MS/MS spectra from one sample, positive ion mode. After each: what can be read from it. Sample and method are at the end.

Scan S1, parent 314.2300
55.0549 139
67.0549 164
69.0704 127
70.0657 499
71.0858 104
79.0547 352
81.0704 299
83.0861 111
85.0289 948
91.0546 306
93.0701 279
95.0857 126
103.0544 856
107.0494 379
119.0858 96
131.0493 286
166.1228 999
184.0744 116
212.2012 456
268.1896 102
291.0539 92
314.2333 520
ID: Best ion formula, uncertain: C17H32NO4+. A better scan would help confirm this. Estimated probability 0.75. RT 4.7 min.
Peak assignments: 55.0549 C4H7+; 67.0549 C5H7+; 69.0704 C5H9+; 70.0657 C4H8N+; 71.0858 C5H11+; 79.0547 C6H7+; 81.0704 C6H9+; 83.0861 C6H11+; 85.0289 C4H5O2+; 91.0546 C7H7+; 93.0701 C7H9+; 95.0857 C7H11+; 103.0544 C8H7+; 107.0494 C7H7O+; 119.0858 C9H11+; 131.0493 C9H7O+; 166.1228 C10H16NO+; 212.2012 C13H26NO+; 268.1896 C15H26NO3+ loss of C2H6O; 314.2333 C17H32NO4+ (precursor)

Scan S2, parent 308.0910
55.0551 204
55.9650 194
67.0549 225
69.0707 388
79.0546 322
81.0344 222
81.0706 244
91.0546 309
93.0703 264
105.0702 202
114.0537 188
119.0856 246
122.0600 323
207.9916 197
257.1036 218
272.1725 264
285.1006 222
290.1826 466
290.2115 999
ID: Fragments with one fitting formula: 105.0702 C8H9+, 93.0703 C7H9+, 91.0546 C7H7+, 81.0706 C6H9+, 79.0546 C6H7+, 69.0707 C5H9+, 67.0549 C5H7+, 55.0551 C4H7+. RT 4.7 min.

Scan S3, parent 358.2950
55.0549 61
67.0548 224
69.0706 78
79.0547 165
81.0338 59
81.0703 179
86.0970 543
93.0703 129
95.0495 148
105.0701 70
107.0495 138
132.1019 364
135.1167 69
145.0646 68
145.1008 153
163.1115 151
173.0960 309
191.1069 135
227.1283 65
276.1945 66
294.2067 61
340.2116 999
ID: Best ion formula, uncertain: C20H40NO4+. A better scan would help confirm this. Estimated probability 0.80. RT 4.7 min.
Peak assignments: 55.0549 C4H7+; 67.0548 C5H7+; 69.0706 C5H9+; 79.0547 C6H7+; 81.0338 C5H5O+; 81.0703 C6H9+; 86.0970 C5H12N+; 93.0703 C7H9+; 95.0495 C6H7O+; 105.0701 C8H9+; 107.0495 C7H7O+; 132.1019 C6H14NO2+; 135.1167 C10H15+; 145.0646 C10H9O+; 145.1008 C11H13+; 163.1115 C11H15O+; 173.0960 C12H13O+; 191.1069 C12H15O2+

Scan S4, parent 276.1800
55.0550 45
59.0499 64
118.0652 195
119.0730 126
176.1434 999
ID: Best ion formula, uncertain: C13H26NO5+. A better scan would help confirm this. Estimated probability 0.81. RT 4.6 min.
Peak assignments: 55.0550 C4H7+; 59.0499 C3H7O+; 118.0652 C8H8N+; 176.1434 C12H18N+

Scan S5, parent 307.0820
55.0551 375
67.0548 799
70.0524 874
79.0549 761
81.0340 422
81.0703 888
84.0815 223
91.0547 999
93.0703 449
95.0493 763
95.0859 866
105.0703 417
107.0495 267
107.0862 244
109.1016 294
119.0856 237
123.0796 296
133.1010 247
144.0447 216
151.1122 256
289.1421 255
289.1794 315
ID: Fragments with one fitting formula: 109.1016 C8H13+, 107.0862 C8H11+, 105.0703 C8H9+, 95.0859 C7H11+, 93.0703 C7H9+, 91.0547 C7H7+, 84.0815 C5H10N+, 81.0703 C6H9+, 79.0549 C6H7+, 67.0548 C5H7+, 55.0551 C4H7+. RT 4.6 min.

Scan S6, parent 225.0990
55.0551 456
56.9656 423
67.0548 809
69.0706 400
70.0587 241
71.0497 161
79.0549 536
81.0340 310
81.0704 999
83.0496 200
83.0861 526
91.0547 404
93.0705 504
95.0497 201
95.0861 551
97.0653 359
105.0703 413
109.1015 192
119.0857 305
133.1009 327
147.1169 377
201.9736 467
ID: Fragments with one fitting formula: 119.0857 C9H11+, 109.1015 C8H13+, 105.0703 C8H9+, 95.0861 C7H11+, 93.0705 C7H9+, 91.0547 C7H7+, 83.0861 C6H11+, 81.0704 C6H9+, 79.0549 C6H7+, 69.0706 C5H9+, 67.0548 C5H7+, 55.0551 C4H7+. RT 4.6 min.

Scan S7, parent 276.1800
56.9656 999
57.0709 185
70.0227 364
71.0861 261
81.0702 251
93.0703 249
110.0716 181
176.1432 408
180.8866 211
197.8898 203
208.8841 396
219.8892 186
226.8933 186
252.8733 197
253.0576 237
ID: Best ion formula, uncertain: C13H26NO5+. A better scan would help confirm this. RT 4.6 min.

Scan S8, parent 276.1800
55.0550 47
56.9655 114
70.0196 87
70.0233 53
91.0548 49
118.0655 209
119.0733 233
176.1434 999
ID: Best ion formula, uncertain: C13H26NO5+. A better scan would help confirm this. Estimated probability 0.83. RT 4.6 min.
Peak assignments: 55.0550 C4H7+; 91.0548 C7H7+; 118.0655 C8H8N+; 176.1434 C12H18N+

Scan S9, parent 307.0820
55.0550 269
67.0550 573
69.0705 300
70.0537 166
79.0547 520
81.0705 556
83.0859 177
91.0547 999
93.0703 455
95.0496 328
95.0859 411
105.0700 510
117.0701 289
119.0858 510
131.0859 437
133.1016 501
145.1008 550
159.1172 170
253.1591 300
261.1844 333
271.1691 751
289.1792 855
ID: Best ion formula, uncertain: C15H15O7+. The call may need more than this one scan. Estimated probability 0.55. RT 4.7 min.
Peak assignments: 55.0550 C4H7+; 67.0550 C5H7+; 69.0705 C5H9+; 79.0547 C6H7+; 81.0705 C6H9+; 91.0547 C7H7+; 93.0703 C7H9+; 95.0496 C6H7O+; 95.0859 C7H11+; 105.0700 C8H9+; 117.0701 C9H9+; 119.0858 C9H11+; 131.0859 C10H11+; 145.1008 C11H13+

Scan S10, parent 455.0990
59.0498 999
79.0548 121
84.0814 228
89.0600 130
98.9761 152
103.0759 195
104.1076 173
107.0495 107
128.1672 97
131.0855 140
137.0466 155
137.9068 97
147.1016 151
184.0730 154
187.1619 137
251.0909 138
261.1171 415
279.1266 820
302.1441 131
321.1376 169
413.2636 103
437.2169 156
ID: Fragments with one fitting formula: 104.1076 C5H14NO+, 89.0600 C4H9O2+, 84.0814 C5H10N+, 79.0548 C6H7+, 59.0498 C3H7O+. RT 4.6 min.

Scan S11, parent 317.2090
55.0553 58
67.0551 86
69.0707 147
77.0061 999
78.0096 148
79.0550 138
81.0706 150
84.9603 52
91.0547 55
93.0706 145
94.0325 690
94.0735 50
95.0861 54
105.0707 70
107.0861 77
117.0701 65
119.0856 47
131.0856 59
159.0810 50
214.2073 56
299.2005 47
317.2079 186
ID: Ion formula C20H29O3+; adduct and structure open. A better scan would help confirm this. Some main peaks are unassigned, so the spectrum may be mixed. RT 4.7 min.

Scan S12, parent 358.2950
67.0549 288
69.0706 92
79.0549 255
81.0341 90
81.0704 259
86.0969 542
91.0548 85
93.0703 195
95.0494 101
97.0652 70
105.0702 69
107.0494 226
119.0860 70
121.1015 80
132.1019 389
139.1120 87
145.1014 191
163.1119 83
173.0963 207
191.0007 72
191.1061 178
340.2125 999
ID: Best ion formula, uncertain: C20H40NO4+. A better scan would help confirm this. Estimated probability 0.87. RT 4.7 min.
Peak assignments: 67.0549 C5H7+; 69.0706 C5H9+; 79.0549 C6H7+; 81.0341 C5H5O+; 81.0704 C6H9+; 86.0969 C5H12N+; 91.0548 C7H7+; 93.0703 C7H9+; 95.0494 C6H7O+; 97.0652 C6H9O+; 105.0702 C8H9+; 107.0494 C7H7O+; 119.0860 C9H11+; 121.1015 C9H13+; 132.1019 C6H14NO2+; 139.1120 C9H15O+; 145.1014 C11H13+; 163.1119 C11H15O+; 173.0963 C12H13O+; 191.1061 C12H15O2+

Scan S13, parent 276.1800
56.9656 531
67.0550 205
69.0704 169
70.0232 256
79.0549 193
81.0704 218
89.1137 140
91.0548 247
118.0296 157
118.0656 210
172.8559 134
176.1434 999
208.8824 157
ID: Best ion formula, uncertain: C13H26NO5+. A better scan would help confirm this. Estimated probability 0.83. RT 4.7 min.
Peak assignments: 67.0550 C5H7+; 69.0704 C5H9+; 79.0549 C6H7+; 81.0704 C6H9+; 91.0548 C7H7+; 118.0296 C7H4NO+; 118.0656 C8H8N+; 176.1434 C12H18N+

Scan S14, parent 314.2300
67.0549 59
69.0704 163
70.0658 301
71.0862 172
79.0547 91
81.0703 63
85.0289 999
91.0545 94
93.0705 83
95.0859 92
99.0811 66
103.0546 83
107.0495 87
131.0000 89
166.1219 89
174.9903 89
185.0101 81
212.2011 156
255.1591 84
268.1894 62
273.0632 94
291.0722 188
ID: Best ion formula, uncertain: C17H32NO4+. Estimated probability 0.74. RT 4.7 min.
Peak assignments: 67.0549 C5H7+; 69.0704 C5H9+; 70.0658 C4H8N+; 71.0862 C5H11+; 79.0547 C6H7+; 81.0703 C6H9+; 85.0289 C4H5O2+; 91.0545 C7H7+; 93.0705 C7H9+; 95.0859 C7H11+; 99.0811 C6H11O+; 103.0546 C8H7+; 107.0495 C7H7O+; 166.1219 C10H16NO+; 212.2011 C13H26NO+; 255.1591 C14H23O4+ loss of C3H9N; 268.1894 C15H26NO3+ loss of C2H6O

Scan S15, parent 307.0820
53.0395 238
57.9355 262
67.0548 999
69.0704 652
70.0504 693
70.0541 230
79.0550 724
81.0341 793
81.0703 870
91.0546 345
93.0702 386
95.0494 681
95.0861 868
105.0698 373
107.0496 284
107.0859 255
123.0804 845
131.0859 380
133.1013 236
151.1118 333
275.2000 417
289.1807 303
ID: Fragments with one fitting formula: 131.0859 C10H11+, 107.0859 C8H11+, 95.0861 C7H11+, 93.0702 C7H9+, 91.0546 C7H7+, 81.0703 C6H9+, 79.0550 C6H7+, 69.0704 C5H9+, 67.0548 C5H7+, 53.0395 C4H5+. Ranked ion formulas (unconfirmed): C15H15O7+ 0.44; C16H11N4O3+ 0.11. RT 4.6 min.

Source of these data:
Species: Papio
MS platform: Q Exactive
Preparation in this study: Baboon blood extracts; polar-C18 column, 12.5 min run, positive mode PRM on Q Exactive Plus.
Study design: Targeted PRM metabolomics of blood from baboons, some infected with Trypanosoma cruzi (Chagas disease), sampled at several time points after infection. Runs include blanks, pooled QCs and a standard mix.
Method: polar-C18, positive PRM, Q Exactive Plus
Material: blood
Project: Massive UTEP BB Pos PRM 04192019
